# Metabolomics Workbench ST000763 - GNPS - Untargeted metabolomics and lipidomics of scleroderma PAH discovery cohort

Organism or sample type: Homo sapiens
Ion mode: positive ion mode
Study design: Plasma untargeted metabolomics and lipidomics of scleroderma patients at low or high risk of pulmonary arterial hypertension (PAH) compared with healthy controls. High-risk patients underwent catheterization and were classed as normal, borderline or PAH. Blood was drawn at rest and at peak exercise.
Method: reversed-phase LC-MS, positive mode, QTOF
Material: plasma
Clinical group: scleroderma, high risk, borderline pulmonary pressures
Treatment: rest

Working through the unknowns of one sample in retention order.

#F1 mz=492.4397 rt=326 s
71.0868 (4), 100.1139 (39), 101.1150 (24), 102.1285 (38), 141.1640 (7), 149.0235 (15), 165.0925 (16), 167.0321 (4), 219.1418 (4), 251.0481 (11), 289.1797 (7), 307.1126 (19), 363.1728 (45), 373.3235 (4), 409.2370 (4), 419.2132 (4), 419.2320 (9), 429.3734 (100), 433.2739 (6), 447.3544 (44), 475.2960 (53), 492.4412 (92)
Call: Tentative composition C31H58NO3+.

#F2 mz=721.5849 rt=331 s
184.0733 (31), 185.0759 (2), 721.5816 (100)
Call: Ion C39H82N2O7P+, likely [M+H]+ of C39H81N2O7P; structure open. (p = 0.74).
Peak assignments: 184.0733 C5H15NO4P+; 721.5816 C39H82N2O7P+ (precursor)

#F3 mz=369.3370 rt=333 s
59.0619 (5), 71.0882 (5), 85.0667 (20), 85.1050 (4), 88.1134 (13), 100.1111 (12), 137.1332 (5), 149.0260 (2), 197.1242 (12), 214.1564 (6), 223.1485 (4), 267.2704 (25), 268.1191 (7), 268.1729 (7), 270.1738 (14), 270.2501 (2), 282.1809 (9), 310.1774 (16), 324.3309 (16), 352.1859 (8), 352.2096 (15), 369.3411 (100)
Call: Low-mass fragments fit 137.1332 C10H17+, 100.1111 C6H14N+. No formula scored well. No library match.

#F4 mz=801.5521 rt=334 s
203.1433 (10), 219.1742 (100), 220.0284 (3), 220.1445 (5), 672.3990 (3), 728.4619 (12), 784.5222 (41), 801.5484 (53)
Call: [M+NH4]+ of C48H69N3O6; best candidate, uncertain: Irganox 3114, CC(C)(C)c1cc(Cn2c(=O)n(Cc3cc(C(C)(C)C)c(O)c(C(C)(C)C)c3)c(=O)n(Cc3cc(C(C)(C)C)c(O)c(C(C)(C)C)c3)c2=O)cc(C(C)(C)C)c1O. Class: Benzene and substituted derivatives. (p = 0.66).
Chance of each structure for C48H69N3O6 [M+NH4]+: Irganox 3114, CC(C)(C)c1cc(Cn2c(=O)n(Cc3cc(C(C)(C)C)c(O)c(C(C)(C)C)c3)c(=O)n(Cc3cc(C(C)(C)C)c(O)c(C(C)(C)C)c3)c2=O)cc(C(C)(C)C)c1O: 0.66; other: 0.34
Peak assignments: 203.1433 C14H19O+; 219.1742 C15H23O+; 220.1445 C12H18N3O+; 728.4619 C44H62N3O6+ (C4H11N lost); 784.5222 C48H70N3O6+ (NH3 lost); 801.5484 C48H73N4O6+ (precursor)

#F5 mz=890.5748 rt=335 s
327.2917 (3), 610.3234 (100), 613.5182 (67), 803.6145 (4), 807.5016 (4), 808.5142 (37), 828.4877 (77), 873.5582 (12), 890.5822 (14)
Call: The ion is C46H85NO13P+.

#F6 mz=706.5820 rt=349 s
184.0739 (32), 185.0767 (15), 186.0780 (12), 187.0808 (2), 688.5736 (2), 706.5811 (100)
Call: Ranked ion formulas (unconfirmed): C38H81N3O6P+ (84% of fragment height). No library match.

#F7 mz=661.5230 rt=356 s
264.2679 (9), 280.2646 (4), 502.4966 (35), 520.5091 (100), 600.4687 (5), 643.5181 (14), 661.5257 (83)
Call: Probably PE-Cer 34:1;O2, C36H73N2O6P, as [M+H]+. (p = 0.73).
Peak assignments: 264.2679 C18H34N+; 502.4966 C34H64NO+ (C2H10NO5P lost); 520.5091 C34H66NO2+ (C2H8NO4P lost); 643.5181 C36H72N2O5P+ (H2O lost); 661.5257 C36H74N2O6P+ (precursor)

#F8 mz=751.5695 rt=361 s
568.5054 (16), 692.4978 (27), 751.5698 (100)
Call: Lipid SM 36:2;O2 (C41H81N2O6P, [M+Na]+); chains and positions are not fixed. (p = 0.96).
Peak assignments: 692.4978 C38H72NNaO6P+ (C3H9N lost); 751.5698 C41H81N2NaO6P+ (precursor)

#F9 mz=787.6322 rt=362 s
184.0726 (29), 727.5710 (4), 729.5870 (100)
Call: Probably SM 39:2;O3, C44H87N2O7P, as [M+H]+. (p = 0.73).
Peak assignments: 184.0726 C5H15NO4P+; 727.5710 C41H80N2O6P+ (C3H8O lost); 729.5870 C41H82N2O6P+ (C3H6O lost)

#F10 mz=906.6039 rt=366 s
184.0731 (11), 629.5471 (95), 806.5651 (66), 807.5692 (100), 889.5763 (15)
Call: The ion is C47H89NO13P+.

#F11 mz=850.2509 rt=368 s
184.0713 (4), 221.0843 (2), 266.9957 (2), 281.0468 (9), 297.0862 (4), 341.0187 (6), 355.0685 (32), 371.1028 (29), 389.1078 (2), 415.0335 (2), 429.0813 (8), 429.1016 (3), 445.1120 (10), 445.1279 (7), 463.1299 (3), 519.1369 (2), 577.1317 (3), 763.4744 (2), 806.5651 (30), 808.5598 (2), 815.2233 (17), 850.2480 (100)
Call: Reads as siloxane background ion. (p = 0.95)

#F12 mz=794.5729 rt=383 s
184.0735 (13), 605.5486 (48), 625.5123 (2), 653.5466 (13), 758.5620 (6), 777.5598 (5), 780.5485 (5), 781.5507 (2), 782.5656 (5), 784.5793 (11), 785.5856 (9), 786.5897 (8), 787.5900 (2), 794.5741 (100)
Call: Tentative composition C45H81NO8P+. This scan alone may not settle the call. (p = 0.81).
Peak assignments: 184.0735 C5H15NO4P+; 605.5486 C39H73O4+ (C6H8NO4P lost); 794.5741 C45H81NO8P+ (precursor)

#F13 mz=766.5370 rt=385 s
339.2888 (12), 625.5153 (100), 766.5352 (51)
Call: The ion is C43H77NO8P+.

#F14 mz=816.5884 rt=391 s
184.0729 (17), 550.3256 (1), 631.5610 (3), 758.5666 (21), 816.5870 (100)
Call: The ion is C48H83NO7P+.

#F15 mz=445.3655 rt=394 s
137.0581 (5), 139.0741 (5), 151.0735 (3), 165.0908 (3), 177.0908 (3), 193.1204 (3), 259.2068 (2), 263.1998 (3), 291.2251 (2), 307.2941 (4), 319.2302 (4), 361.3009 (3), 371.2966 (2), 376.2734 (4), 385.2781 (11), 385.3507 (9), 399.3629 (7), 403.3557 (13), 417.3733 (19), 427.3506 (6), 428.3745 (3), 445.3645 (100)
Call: The ion is C29H49O3+. This scan alone may not settle the call.
